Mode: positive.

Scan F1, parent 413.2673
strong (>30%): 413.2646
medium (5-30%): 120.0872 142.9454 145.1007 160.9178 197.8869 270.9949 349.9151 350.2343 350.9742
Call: Best ion formula, uncertain: C24H38NaO4+. A better scan would help confirm this. Elutes at 330 s.

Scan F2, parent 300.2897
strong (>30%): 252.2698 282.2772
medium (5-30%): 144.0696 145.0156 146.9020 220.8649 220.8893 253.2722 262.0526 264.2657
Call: The ion is C18H38NO2+. Elutes at 322 s.

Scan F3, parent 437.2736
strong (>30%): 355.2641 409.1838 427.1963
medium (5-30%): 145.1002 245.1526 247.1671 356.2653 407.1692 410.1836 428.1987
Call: Best ion formula, uncertain: C25H41O4S+. A better scan would help confirm this. Some main peaks are unassigned, so the spectrum may be mixed. Elutes at 295 s.

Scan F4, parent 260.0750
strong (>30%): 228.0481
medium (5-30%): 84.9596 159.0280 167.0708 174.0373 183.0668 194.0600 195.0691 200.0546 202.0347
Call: Best ion formula, uncertain: C14H14NO2S+. A better scan would help confirm this. Confidence 0.68. Elutes at 337 s.
Structure candidates for C14H13NO2S [M+H]+, most likely first: 3,7-dimethoxy-10H-phenothiazine, COc1ccc2c(c1)Sc1cc(OC)ccc1N2, p=9% | methyl 2-benzyl-4-sulfanylidene-1H-pyridine-3-carboxylate, COC(=O)c1c(Cc2ccccc2)[nH]ccc1=S, p=3% | something else, p=88%
Peaks: 174.0373: C10H8NS+ | 183.0668: C12H9NO+• | 194.0600: C13H8NO+ | 228.0481: C13H10NOS+

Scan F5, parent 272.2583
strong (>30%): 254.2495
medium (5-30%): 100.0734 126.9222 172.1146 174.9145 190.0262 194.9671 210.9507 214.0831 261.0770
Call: Best ion formula, uncertain: C16H34NO2+. Some main peaks are unassigned, so the spectrum may be mixed. Elutes at 273 s.

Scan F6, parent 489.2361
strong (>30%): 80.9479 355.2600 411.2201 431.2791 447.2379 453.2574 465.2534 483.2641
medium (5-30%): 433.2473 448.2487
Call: Losses from the precursor: HCl to 453.2574. Elutes at 297 s.

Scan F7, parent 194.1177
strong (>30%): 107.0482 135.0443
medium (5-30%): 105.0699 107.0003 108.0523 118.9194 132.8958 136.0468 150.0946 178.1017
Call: The ion is C11H16NO2+. A better scan would help confirm this. Confidence 0.98. Elutes at 277 s.
Structure candidates for C11H16NO2 [M]+, most likely first: (4-carboxyphenyl)methyl-trimethylazanium, C[N+](C)(C)Cc1ccc(C(=O)O)cc1, p=24% | something else, p=76%
Peaks: 105.0699: C8H9+ | 107.0482: C7H7O+ | 135.0443: C8H7O2+

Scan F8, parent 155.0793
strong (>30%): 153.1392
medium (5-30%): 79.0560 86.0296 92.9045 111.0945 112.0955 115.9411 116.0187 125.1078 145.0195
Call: Not annotated. Elutes at 288 s.

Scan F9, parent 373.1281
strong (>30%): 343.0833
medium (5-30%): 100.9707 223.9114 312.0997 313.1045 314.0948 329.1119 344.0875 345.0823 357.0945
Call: Best ion formula, uncertain: C20H21O7+. Some main peaks are unassigned, so the spectrum may be mixed. Elutes at 277 s.

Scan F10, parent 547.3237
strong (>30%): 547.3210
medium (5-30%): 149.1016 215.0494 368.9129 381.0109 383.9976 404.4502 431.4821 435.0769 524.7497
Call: Best ion formula, uncertain: C29H48NaO8+. Another ion of the same compound would help confirm this. Elutes at 316 s.

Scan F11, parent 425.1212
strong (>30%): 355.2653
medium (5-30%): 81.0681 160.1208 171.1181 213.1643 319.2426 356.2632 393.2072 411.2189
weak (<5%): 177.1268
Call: Best ion formula, uncertain: C21H22NaO8+. Some main peaks are unassigned, so the spectrum may be mixed. Elutes at 298 s.

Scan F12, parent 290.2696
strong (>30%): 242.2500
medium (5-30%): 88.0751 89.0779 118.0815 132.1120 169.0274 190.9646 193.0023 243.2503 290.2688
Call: Best ion formula, uncertain: C16H36NO3+. Elutes at 269 s.

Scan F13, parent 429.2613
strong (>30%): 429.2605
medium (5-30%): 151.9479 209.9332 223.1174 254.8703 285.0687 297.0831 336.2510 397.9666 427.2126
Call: The ion is C24H38NaO5+. A better scan would help confirm this. Elutes at 267 s.

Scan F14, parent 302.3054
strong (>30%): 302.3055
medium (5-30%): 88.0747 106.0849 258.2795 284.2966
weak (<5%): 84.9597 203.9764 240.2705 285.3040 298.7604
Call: The ion is C18H40NO2+. Elutes at 306 s.

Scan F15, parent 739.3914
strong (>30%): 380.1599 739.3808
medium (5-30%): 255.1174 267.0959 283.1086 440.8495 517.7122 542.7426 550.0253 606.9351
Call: Best ion formula, uncertain: C36H60NaO14+. Another ion of the same compound would help confirm this. Elutes at 269 s.

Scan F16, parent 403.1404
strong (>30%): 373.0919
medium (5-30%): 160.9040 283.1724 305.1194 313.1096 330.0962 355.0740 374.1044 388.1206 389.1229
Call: C21H23O8+; most likely C21H22O8 as [M+H]+. No structure assigned. Likely class: Flavonoids. Confidence 0.84. Elutes at 297 s.
Structure candidates for C21H22O8 [M+H]+, most likely first: Hexamethylquercetagetin, COc1ccc(-c2oc3cc(OC)c(OC)c(OC)c3c(=O)c2OC)cc1OC, p=22% | COc1ccc(OC)c(-c2cc(=O)c3c(OC)c(OC)c(OC)c(OC)c3o2)c1, p=3% | something else, p=75%
Peaks: 373.0919: C19H17O8+

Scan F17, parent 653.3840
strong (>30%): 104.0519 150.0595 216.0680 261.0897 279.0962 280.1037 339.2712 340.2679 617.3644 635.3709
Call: Best ion formula, uncertain: C34H57N2O8S+. Confidence 0.58. Elutes at 308 s.
Peaks: 104.0519: C4H10NS+ | 280.1037: C10H18NO8+ | 339.2712: C21H39OS+ | 340.2679: C20H38NOS+ | 617.3644: C34H53N2O6S+ | 635.3709: C34H55N2O7S+

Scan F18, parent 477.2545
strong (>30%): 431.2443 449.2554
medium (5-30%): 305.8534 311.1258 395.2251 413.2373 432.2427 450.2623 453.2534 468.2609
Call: Losses from the precursor: CH2O2 + H2O to 413.2373. Elutes at 350 s.

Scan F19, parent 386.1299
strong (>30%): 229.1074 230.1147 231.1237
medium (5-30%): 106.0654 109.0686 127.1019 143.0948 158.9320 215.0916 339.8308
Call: C18H20N5O3S+; most likely C18H19N5O3S as [M+H]+. No structure assigned. A better scan would help confirm this. Confidence 0.74. Elutes at 302 s.
Peaks: 106.0654: C7H8N+ | 215.0916: C11H11N4O+ | 229.1074: C12H13N4O+ | 231.1237: C12H15N4O+

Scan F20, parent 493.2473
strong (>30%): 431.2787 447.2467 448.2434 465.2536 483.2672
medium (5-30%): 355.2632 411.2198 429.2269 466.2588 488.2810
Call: Best ion formula, uncertain: C27H33N4O5+. A better scan would help confirm this. Elutes at 297 s.

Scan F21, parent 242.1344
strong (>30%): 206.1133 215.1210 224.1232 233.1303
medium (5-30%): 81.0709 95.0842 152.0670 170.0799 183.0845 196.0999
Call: Losses from the precursor: H2O to 224.1232, 2 H2O to 206.1133. Elutes at 296 s.

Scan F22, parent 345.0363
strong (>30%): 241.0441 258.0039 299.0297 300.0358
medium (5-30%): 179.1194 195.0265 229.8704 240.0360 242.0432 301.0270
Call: Best ion formula, uncertain: C16H13N2O3S2+. Confidence 0.55. Elutes at 289 s.
Peaks: 240.0360: C13H8N2OS+• | 241.0441: C13H9N2OS+ | 258.0039: C13H8NOS2+ | 299.0297: C15H11N2OS2+

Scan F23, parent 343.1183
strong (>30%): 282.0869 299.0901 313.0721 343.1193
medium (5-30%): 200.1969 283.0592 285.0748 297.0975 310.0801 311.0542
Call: C19H19O6+; most likely C19H18O6 as [M+H]+. No structure assigned. Elutes at 298 s.

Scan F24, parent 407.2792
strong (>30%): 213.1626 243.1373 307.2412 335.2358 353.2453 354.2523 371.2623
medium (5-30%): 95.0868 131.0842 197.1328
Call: The ion is C24H39O5+. A better scan would help confirm this. Elutes at 267 s.

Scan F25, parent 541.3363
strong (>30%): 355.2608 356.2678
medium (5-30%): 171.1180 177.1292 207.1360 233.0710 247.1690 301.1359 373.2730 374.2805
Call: The ion is C29H49O9+. Some main peaks are unassigned, so the spectrum may be mixed. Elutes at 270 s.

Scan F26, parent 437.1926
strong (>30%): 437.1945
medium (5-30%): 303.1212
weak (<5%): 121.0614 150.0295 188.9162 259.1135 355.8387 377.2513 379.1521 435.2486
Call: Best ion formula, uncertain: C24H30NaO6+. A better scan would help confirm this. Elutes at 331 s.

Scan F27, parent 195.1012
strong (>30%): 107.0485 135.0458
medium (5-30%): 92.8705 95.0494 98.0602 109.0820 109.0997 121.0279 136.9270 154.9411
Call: C11H15O3+; most likely C11H14O3 as [M+H]+. No structure assigned. A better scan would help confirm this. Confidence 0.74. Elutes at 332 s.
Peaks: 95.0494: C6H7O+ | 107.0485: C7H7O+ | 121.0279: C7H5O2+

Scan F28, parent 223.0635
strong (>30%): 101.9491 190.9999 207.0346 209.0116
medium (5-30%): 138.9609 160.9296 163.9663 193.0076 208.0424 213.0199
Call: Best ion formula, uncertain: C9H19S3+. A better scan would help confirm this. Some main peaks are unassigned, so the spectrum may be mixed. Elutes at 273 s.

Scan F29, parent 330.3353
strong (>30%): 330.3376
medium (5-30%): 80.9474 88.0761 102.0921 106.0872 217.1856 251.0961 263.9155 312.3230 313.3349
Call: The ion is C20H44NO2+. A better scan would help confirm this. Elutes at 347 s.

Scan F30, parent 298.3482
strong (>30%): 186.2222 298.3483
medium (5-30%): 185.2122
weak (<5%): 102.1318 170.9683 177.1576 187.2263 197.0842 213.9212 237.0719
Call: The ion is C20H44N+. A better scan would help confirm this. Confidence 0.96. Elutes at 350 s.
Peaks: 186.2222: C12H28N+ | 298.3483: precursor

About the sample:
Source given for the study: multiple bacteria species
MS platform: maXis
Preparation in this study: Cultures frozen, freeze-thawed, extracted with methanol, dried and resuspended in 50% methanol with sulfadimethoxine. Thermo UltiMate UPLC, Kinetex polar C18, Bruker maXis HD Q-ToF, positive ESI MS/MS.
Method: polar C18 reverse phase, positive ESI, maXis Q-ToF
Extract: methanol
Time: 72 h anaerobic incubation
Medium: fecal culture medium with bile salts
Strain: Bifidobacterium sp. 12_1_47BFAA
Material: bacterial culture
Study: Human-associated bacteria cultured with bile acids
